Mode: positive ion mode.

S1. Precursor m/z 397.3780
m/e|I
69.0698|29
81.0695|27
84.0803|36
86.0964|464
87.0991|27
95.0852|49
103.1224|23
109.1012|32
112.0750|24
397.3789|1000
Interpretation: Likely formula C24H48N2O2 ([M+H]+, ion C24H49N2O2+). Estimated probability 0.87. Retention time: 12.2 min.
Annotated peaks: 397.3789: C24H49N2O2+ precursor; 112.0750: C6H10NO+; 109.1012: C8H13+; 103.1224: C5H15N2+; 95.0852: C7H11+; 86.0964: C5H12N+; 84.0803: C5H10N+; 81.0695: C6H9+; 69.0698: C5H9+

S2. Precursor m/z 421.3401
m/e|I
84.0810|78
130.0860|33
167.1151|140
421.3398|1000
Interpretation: Ion formula probably C23H46N2NaO3+. Estimated probability 0.68. Retention time: 12.3 min.
Annotated peaks: 421.3398: C23H46N2NaO3+ precursor; 167.1151: C7H16N2NaO+; 130.0860: C6H12NO2+; 84.0810: C5H10N+

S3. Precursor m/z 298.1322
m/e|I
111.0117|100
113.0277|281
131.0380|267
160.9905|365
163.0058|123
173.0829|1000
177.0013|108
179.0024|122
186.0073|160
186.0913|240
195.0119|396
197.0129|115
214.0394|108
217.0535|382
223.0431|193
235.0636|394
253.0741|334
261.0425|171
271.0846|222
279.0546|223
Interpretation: Probably not a sample metabolite as such: calcium adduct ion, CaC13H24NO4+. Estimated probability 0.72. Retention time: 12.6 min.

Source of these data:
Sample origin: Burkholderia
Acquired on: impact
Extract: ethyl acetate
Medium: LB
Time: 48 h
Dataset: Burkholderia trimethoprim LB
Keywords: Burkholderia, Trimethoprim
